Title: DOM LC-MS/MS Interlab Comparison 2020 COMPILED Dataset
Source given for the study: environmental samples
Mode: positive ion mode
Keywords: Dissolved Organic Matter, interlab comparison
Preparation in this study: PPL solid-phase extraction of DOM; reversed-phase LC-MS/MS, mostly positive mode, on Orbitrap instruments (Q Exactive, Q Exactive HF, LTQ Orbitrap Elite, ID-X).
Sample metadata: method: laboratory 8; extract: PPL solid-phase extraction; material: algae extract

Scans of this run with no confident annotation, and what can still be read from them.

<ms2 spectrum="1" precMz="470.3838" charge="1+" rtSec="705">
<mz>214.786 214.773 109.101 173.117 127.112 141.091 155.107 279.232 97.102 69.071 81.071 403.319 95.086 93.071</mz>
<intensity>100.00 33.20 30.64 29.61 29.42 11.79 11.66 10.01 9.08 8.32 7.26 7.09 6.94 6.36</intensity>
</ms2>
Tentative composition C27H52NO5+. This ion alone may not settle the call. Much of the strong signal is not assigned to this ion.

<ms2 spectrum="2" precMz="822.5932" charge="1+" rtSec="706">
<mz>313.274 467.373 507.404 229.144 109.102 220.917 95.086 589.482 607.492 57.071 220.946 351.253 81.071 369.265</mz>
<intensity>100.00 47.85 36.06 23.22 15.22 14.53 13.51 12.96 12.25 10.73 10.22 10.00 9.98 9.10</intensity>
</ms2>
C43H84NO13+; most likely C43H80O13 as [M+NH4]+. No structure assigned.
Peak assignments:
- m/z 57.071 C4H9+
- m/z 81.071 C6H9+
- m/z 95.086 C7H11+
- m/z 109.102 C8H13+
- m/z 229.144 C12H21O4+
- m/z 313.274 C19H37O3+
- m/z 351.253 C21H35O4+
- m/z 369.265 C21H37O5+
- m/z 467.373 C28H51O5+

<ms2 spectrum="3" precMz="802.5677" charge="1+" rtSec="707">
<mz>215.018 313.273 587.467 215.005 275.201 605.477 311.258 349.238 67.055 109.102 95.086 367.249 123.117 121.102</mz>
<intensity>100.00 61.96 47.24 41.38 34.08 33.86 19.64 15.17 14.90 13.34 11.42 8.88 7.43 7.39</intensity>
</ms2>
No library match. No confident formula. Small ions: 123.117 C9H15+, 109.102 C8H13+, 95.086 C7H11+.

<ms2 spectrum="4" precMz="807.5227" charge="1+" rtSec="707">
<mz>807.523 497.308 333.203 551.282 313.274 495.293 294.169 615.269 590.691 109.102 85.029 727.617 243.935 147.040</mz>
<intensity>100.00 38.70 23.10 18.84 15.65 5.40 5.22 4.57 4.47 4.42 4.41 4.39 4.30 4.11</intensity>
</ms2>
Tentative composition C43H76NaO12+.
Peak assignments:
- m/z 85.029 C4H5O2+
- m/z 109.102 C8H13+
- m/z 313.274 C19H37O3+
- m/z 333.203 C18H30NaO4+
- m/z 495.293 C25H44NaO8+
- m/z 497.308 C25H46NaO8+
- m/z 551.282 C27H44NaO10+
- m/z 807.523 C43H76NaO12+ precursor

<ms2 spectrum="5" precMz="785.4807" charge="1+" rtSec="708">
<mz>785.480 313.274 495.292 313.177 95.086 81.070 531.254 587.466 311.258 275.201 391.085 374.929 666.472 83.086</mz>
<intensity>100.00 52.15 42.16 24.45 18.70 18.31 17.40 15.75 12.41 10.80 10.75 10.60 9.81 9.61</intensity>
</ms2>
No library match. No confident formula. Small ions: 95.086 C7H11+, 83.086 C6H11+, 81.070 C6H9+.

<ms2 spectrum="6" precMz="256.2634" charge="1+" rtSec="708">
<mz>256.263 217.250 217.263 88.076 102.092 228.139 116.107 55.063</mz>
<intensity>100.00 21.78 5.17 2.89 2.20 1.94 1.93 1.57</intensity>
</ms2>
Tentative composition C16H34NO+. A better scan would help confirm this.

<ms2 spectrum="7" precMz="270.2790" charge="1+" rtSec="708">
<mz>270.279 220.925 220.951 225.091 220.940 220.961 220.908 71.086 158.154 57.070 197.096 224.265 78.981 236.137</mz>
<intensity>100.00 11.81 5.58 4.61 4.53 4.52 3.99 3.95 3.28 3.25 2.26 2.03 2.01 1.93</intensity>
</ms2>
Tentative composition C17H36NO+.

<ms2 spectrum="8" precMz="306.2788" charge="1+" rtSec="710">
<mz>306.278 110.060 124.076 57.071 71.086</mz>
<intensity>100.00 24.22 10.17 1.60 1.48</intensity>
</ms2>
[M+H]+ of C20H35NO; a weak lead is 4-(tetradecylamino)phenol, CCCCCCCCCCCCCCNc1ccc(O)cc1 or something close to it. Likely class: Organonitrogen compounds.
Peak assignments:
- m/z 57.071 C4H9+
- m/z 71.086 C5H11+
- m/z 110.060 C6H8NO+
- m/z 124.076 C7H10NO+
- m/z 306.278 C20H36NO+ precursor
Ranked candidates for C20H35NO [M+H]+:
- 4-(tetradecylamino)phenol, CCCCCCCCCCCCCCNc1ccc(O)cc1: 0.62
- CCCCCCCCCCCCCNc1ccc(OC)cc1: 0.09
- 4-(12-methyltridecylamino)phenol, CC(C)CCCCCCCCCCCNc1ccc(O)cc1: 0.08
- not listed: 0.21

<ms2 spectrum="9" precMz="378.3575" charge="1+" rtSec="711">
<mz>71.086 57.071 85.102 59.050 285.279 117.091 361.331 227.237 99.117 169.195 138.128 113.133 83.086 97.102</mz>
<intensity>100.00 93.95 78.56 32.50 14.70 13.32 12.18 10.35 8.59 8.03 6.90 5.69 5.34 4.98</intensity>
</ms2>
[M+NH4]+ of C21H44O4; a weak lead is 1-[1-(1-dodecoxypropan-2-yloxy)propan-2-yloxy]propan-2-ol, CCCCCCCCCCCCOCC(C)OCC(C)OCC(C)O or something close to it. Likely class: Organooxygen compounds.
Peak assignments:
- m/z 57.071 C4H9+
- m/z 59.050 C3H7O+
- m/z 71.086 C5H11+
- m/z 83.086 C6H11+
- m/z 85.102 C6H13+
- m/z 97.102 C7H13+
- m/z 99.117 C7H15+
- m/z 113.133 C8H17+
- m/z 117.091 C6H13O2+
- m/z 169.195 C12H25+
- m/z 285.279 C18H37O2+ (loss of C3H11NO2)
- m/z 361.331 C21H45O4+ (loss of NH3)
Ranked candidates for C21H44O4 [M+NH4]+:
- 1-[1-(1-dodecoxypropan-2-yloxy)propan-2-yloxy]propan-2-ol, CCCCCCCCCCCCOCC(C)OCC(C)OCC(C)O: 0.68
- 2-[2-(2-dodecoxypropoxy)propoxy]propan-1-ol, CCCCCCCCCCCCOC(C)COC(C)COC(C)CO: 0.08
- not listed: 0.24

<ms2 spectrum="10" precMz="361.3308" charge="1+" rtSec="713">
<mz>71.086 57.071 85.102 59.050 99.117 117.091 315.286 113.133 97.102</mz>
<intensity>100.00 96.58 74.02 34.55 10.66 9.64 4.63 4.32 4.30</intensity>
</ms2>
[M+H]+ of C21H44O4; a weak lead is 1-[1-(1-dodecoxypropan-2-yloxy)propan-2-yloxy]propan-2-ol, CCCCCCCCCCCCOCC(C)OCC(C)OCC(C)O or something close to it. Likely class: Organooxygen compounds.
Peak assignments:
- m/z 57.071 C4H9+
- m/z 59.050 C3H7O+
- m/z 71.086 C5H11+
- m/z 85.102 C6H13+
- m/z 97.102 C7H13+
- m/z 99.117 C7H15+
- m/z 113.133 C8H17+
- m/z 117.091 C6H13O2+
Ranked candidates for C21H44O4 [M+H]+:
- 1-[1-(1-dodecoxypropan-2-yloxy)propan-2-yloxy]propan-2-ol, CCCCCCCCCCCCOCC(C)OCC(C)OCC(C)O: 0.53
- 2-[2-(2-dodecoxypropoxy)propoxy]propan-1-ol, CCCCCCCCCCCCOC(C)COC(C)COC(C)CO: 0.08
- not listed: 0.39

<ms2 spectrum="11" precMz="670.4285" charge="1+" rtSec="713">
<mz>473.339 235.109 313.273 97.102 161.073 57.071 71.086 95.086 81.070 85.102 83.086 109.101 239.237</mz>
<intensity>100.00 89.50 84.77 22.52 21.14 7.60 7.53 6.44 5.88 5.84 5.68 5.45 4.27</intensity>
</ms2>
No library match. Ranked ion formulas (unconfirmed): C32H65NO11P+, score 0.75. Under C32H65NO11P+: assigned ions: 473.339 C26H50O5P+, 313.273 C19H37O3+, 239.237 C16H31O+, 235.109 C10H20O4P+, 109.101 C8H13+, 97.102 C7H13+, 95.086 C7H11+, 85.102 C6H13+, 83.086 C6H11+, 81.070 C6H9+, 71.086 C5H11+, 57.071 C4H9+.

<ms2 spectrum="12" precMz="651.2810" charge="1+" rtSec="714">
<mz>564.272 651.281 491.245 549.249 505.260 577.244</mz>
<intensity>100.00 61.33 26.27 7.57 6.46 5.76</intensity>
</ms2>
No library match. Ranked ion formulas (unconfirmed): C37H39N4O7+, score 0.09.

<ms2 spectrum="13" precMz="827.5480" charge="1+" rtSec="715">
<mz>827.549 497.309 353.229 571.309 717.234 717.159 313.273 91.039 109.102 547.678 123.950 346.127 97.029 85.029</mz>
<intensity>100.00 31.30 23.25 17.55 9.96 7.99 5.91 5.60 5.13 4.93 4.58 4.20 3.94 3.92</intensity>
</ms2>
Tentative composition C43H80NaO13+. This ion alone may not settle the call.
Peak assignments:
- m/z 85.029 C4H5O2+
- m/z 91.039 C3H7O3+
- m/z 97.029 C5H5O2+
- m/z 109.102 C8H13+
- m/z 313.273 C19H37O3+
- m/z 346.127 C15H22O9+•
- m/z 497.309 C25H46NaO8+
- m/z 571.309 C27H48NaO11+
- m/z 827.549 C43H80NaO13+ precursor

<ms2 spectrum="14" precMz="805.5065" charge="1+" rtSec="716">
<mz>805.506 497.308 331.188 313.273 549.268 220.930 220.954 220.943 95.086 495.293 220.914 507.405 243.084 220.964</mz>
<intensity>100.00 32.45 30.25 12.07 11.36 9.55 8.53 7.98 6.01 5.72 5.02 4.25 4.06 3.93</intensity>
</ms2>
Tentative composition C43H74NaO12+. This ion alone may not settle the call.

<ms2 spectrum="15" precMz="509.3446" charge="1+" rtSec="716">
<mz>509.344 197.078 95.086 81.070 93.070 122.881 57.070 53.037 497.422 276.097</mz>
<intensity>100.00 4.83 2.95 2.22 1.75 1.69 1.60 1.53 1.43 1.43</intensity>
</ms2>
Tentative composition C27H50NaO7+.
Peak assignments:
- m/z 57.070 C4H9+
- m/z 81.070 C6H9+
- m/z 93.070 C7H9+
- m/z 95.086 C7H11+
- m/z 197.078 C8H14NaO4+
- m/z 509.344 C27H50NaO7+ precursor

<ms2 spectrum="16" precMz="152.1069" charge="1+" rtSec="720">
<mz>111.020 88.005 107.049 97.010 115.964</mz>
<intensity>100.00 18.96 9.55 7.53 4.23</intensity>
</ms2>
Tentative composition C9H14NO+. Much of the strong signal is not assigned to this ion.

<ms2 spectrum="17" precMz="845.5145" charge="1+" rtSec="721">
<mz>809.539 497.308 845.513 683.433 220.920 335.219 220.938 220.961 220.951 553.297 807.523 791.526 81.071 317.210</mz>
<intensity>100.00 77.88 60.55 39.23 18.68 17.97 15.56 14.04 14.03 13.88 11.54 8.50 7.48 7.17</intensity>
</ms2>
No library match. No confident formula. Precursor loses HCl to 809.539.

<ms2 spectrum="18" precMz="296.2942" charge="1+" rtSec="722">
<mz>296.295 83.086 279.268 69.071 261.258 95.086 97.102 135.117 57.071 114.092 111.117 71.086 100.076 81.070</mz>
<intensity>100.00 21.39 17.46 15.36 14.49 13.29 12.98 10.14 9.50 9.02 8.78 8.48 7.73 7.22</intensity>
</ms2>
Tentatively the lipid FA 19:1 amide (C19H37NO, [M+H]+).
Peak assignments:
- m/z 57.071 C4H9+
- m/z 69.071 C5H9+
- m/z 71.086 C5H11+
- m/z 81.070 C6H9+
- m/z 83.086 C6H11+
- m/z 95.086 C7H11+
- m/z 97.102 C7H13+
- m/z 100.076 C5H10NO+
- m/z 111.117 C8H15+
- m/z 114.092 C6H12NO+
- m/z 135.117 C10H15+
- m/z 261.258 C19H33+ (loss of H2O + NH3)
- m/z 279.268 C19H35O+ (loss of NH3)
- m/z 296.295 C19H38NO+ precursor

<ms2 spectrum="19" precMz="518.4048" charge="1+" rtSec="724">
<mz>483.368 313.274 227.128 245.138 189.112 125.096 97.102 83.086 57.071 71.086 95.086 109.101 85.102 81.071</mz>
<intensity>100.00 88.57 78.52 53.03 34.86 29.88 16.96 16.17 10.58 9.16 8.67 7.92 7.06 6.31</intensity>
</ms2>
Tentative composition C28H56NO7+.
Peak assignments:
- m/z 57.071 C4H9+
- m/z 71.086 C5H11+
- m/z 81.071 C6H9+
- m/z 83.086 C6H11+
- m/z 85.102 C6H13+
- m/z 95.086 C7H11+
- m/z 97.102 C7H13+
- m/z 109.101 C8H13+
- m/z 125.096 C8H13O+
- m/z 189.112 C9H17O4+
- m/z 227.128 C12H19O4+
- m/z 245.138 C12H21O5+
- m/z 313.274 C19H37O3+
- m/z 483.368 C28H51O6+ (loss of H2O + NH3)

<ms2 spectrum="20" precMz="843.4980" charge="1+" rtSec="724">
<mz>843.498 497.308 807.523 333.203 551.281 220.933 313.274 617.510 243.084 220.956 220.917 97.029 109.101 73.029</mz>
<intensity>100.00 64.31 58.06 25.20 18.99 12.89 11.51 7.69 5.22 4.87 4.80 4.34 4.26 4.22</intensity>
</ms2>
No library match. No confident formula. Precursor loses HCl to 807.523. Small ions: 109.101 C8H13+, 97.029 C5H5O2+.

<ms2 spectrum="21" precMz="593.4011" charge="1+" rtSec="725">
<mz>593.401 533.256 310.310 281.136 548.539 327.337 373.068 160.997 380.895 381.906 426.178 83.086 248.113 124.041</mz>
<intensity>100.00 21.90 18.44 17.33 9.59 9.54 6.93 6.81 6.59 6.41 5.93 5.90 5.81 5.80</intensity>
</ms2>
Tentative composition C32H58NaO8+. This ion alone may not settle the call.

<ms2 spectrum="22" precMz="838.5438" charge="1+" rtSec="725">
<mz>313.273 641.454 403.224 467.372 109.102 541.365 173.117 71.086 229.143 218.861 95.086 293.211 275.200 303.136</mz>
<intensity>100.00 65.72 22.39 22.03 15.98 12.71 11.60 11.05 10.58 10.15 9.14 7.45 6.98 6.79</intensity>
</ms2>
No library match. No confident formula. Small ions: 173.117 C9H17O3+, 109.102 C8H13+, 95.086 C7H11+.

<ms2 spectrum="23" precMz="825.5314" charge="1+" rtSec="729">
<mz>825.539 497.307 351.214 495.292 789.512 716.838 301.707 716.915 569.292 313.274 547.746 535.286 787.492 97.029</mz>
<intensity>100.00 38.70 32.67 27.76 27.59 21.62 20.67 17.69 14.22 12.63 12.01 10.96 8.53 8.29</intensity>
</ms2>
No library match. No confident formula. Precursor loses 2 H2O to 789.512. Small ions: 97.029 C5H5O2+.

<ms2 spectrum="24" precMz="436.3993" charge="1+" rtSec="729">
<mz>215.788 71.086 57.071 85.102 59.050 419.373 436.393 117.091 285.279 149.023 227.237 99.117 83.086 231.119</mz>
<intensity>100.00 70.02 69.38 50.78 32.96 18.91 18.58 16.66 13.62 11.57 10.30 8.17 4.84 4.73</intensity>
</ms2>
The ion is C24H54NO5+. Likely class: Organooxygen compounds.
Peak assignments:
- m/z 57.071 C4H9+
- m/z 59.050 C3H7O+
- m/z 71.086 C5H11+
- m/z 83.086 C6H11+
- m/z 85.102 C6H13+
- m/z 99.117 C7H15+
- m/z 117.091 C6H13O2+
- m/z 227.237 C15H31O+
- m/z 419.373 C24H51O5+ (loss of NH3)

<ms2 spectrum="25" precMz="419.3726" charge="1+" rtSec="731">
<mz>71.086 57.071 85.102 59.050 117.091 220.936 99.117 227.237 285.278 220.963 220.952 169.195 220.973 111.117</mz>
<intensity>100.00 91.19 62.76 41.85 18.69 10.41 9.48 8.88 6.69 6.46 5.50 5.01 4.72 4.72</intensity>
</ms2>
[M+H]+ of C24H50O5; a weak lead is CCCCCCCCCCCCOCC(C)OCC(C)OCC(C)OCC(C)O or something close to it. Likely class: Organooxygen compounds.
Peak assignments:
- m/z 57.071 C4H9+
- m/z 59.050 C3H7O+
- m/z 71.086 C5H11+
- m/z 85.102 C6H13+
- m/z 99.117 C7H15+
- m/z 111.117 C8H15+
- m/z 117.091 C6H13O2+
- m/z 169.195 C12H25+
- m/z 227.237 C15H31O+
- m/z 285.278 C18H37O2+
Ranked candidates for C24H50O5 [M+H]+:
- CCCCCCCCCCCCOCC(C)OCC(C)OCC(C)OCC(C)O: 0.33
- 2-[2-[2-(2-dodecoxypropoxy)propoxy]propoxy]propan-1-ol, CCCCCCCCCCCCOC(C)COC(C)COC(C)COC(C)CO: 0.20
- not listed: 0.47

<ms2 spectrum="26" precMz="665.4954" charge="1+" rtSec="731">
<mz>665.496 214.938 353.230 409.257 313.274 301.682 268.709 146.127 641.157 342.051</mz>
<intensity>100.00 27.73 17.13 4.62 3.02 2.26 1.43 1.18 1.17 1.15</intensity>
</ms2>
Tentative composition C37H70NaO8+. A better scan would help confirm this.

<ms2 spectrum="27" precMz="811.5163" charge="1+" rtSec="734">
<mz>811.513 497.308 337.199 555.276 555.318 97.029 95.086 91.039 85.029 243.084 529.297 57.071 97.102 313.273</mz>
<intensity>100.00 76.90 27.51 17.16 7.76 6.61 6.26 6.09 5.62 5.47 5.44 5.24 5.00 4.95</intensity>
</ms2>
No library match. No confident formula. Small ions: 97.102 C7H13+, 97.029 C5H5O2+, 95.086 C7H11+, 91.039 C3H7O3+, 85.029 C4H5O2+.

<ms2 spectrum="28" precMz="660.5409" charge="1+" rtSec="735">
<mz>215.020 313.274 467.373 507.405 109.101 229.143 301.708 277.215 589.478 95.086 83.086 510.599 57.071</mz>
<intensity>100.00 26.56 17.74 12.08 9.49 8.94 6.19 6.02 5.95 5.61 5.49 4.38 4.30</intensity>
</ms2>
The ion is C37H74NO8+. A better scan would help confirm this.

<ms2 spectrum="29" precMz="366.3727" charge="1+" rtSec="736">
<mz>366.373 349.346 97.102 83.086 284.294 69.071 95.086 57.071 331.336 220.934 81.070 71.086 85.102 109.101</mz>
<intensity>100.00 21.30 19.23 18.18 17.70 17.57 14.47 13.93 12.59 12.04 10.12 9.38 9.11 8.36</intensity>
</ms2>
The ion is C24H48NO+. Likely class: Fatty Acyls.
Peak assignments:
- m/z 57.071 C4H9+
- m/z 69.071 C5H9+
- m/z 71.086 C5H11+
- m/z 81.070 C6H9+
- m/z 83.086 C6H11+
- m/z 85.102 C6H13+
- m/z 95.086 C7H11+
- m/z 97.102 C7H13+
- m/z 109.101 C8H13+
- m/z 284.294 C18H38NO+ (loss of C6H10)
- m/z 331.336 C24H43+ (loss of H2O + NH3)
- m/z 366.373 C24H48NO+ precursor
